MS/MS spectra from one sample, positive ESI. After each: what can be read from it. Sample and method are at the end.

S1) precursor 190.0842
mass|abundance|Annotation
90.9035|4|
99.0478|4|
103.0546|14|C8H7+ loss of C3H5NO2
104.0555|6|
108.9376|6|
109.1057|8|
115.0524|15|
116.0571|7|
117.0457|6|
118.9182|7|
128.0477|11|
130.0336|6|
130.0639|100|C9H8N+ loss of C2H4O2
130.1227|6|
131.0675|7|
142.0652|13|C10H8N+ loss of CH4O2
143.0715|7|
144.0810|10|C10H10N+ loss of CH2O2
146.0563|6|
171.0637|9|
Interpretation: Likely formula C11H11NO2 ([M+H]+, ion C11H12NO2+). Confidence 0.89. RT = 4.8 min

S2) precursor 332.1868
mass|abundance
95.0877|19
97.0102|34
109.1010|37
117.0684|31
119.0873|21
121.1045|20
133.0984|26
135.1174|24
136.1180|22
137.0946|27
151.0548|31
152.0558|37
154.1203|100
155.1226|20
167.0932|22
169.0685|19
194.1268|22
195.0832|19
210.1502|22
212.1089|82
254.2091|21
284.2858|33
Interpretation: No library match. No confident formula. Fragments with one fitting formula: 135.1174 C10H15+, 109.1010 C8H13+. RT = 5.4 min

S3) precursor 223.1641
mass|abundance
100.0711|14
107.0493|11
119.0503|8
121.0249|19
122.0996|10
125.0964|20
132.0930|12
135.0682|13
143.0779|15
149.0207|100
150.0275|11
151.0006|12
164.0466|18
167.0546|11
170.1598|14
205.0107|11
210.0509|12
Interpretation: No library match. No confident formula. RT = 5.6 min

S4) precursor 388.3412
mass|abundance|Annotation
91.0533|10|C7H7+
122.0933|13|
129.0903|100|C7H13O2+
129.1375|11|
130.0941|17|
133.0637|9|C9H9O+
141.0925|10|
149.0699|11|
162.9437|12|
184.0694|9|
192.1158|9|
216.8736|11|
223.0680|9|
237.0511|9|
238.0162|10|
242.2458|9|C15H32NO+
267.2504|9|
268.7865|10|
270.2682|9|
313.1913|9|
327.1286|11|
344.2906|10|
Interpretation: Ion formula probably C22H46NO4+. A better scan would help confirm this. Confidence 0.84. RT = 6.9 min

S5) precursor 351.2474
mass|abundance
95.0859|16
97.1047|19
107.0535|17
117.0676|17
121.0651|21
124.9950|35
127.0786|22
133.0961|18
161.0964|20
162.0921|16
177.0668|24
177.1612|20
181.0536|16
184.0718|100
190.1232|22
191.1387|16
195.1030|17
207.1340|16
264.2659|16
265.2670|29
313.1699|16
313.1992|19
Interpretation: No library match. No confident formula. Fragments with one fitting formula: 133.0961 C5H13N2O2+, 121.0651 C8H9O+, 95.0859 C7H11+. RT = 8.1 min

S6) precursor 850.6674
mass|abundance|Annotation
146.0223|4|
184.0716|100|
185.0728|8|
204.0859|8|
207.0994|5|C12H15O3+
218.0750|4|
366.1360|7|
429.2304|5|
464.3696|4|C28H50NO4+
500.5085|4|
511.4595|5|
550.2620|4|
630.6240|4|
714.5466|5|
793.6089|4|C47H86O7P+ loss of C3H7N
794.6057|5|C46H85NO7P+ loss of C4H8
810.6909|4|
848.6397|4|
850.6710|12|C50H93NO7P+ (precursor)
Interpretation: Probably PC O-42:5, C50H92NO7P, as [M+H]+. Confidence 0.75. RT = 8.5 min

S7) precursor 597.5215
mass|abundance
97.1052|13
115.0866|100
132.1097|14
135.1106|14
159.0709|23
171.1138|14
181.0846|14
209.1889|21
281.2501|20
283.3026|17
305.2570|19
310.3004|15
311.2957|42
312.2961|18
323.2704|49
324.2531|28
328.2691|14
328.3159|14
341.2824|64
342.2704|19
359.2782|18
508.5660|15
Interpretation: Ion formula probably C40H69O3+. Much of the strong signal is not assigned to this ion. RT = 10.1 min

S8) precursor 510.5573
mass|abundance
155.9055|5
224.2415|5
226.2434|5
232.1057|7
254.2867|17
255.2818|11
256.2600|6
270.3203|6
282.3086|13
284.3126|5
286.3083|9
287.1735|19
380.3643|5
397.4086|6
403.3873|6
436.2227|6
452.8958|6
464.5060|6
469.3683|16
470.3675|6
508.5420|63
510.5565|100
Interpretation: Ion formula probably C34H72NO+. RT = 10.7 min

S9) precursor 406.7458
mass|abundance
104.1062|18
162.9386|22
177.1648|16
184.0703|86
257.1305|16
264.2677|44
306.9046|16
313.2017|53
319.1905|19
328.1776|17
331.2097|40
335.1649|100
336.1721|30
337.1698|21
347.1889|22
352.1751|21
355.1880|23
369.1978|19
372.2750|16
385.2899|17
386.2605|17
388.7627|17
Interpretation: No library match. No confident formula. Fragments with one fitting formula: 104.1062 C5H14NO+. RT = 13.3 min

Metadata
Sample origin: Homo sapiens
Acquired on: maXis
Treatment: culture in medium at set pH
Clinical group: cystic fibrosis
Material: cystic fibrosis sputum
Dose: pH 6.5
Data set: WinCF pH Experiment Dec 2015
Repository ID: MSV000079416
